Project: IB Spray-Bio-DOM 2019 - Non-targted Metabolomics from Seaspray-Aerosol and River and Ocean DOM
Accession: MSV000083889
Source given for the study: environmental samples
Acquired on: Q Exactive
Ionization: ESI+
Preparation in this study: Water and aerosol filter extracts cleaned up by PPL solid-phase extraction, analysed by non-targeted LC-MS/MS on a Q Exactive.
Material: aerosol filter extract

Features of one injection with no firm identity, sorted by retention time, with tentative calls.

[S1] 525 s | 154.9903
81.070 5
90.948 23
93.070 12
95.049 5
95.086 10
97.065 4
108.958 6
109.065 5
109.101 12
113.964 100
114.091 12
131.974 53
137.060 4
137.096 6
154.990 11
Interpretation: Reads as iron adduct ion (FeC4H7N2O+).

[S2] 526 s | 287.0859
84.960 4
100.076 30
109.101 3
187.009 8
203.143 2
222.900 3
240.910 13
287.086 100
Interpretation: Small ions: 100.076 C5H10NO+. No confident formula. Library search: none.

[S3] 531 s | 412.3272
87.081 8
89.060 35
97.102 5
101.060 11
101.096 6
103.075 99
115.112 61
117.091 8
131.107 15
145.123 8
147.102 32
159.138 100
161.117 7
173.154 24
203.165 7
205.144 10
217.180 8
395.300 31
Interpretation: Precursor loses NH3 to 395.300. C20H46NO7+; most likely C20H42O7 as [M+NH4]+. No structure assigned. Likely class: Organooxygen compounds.
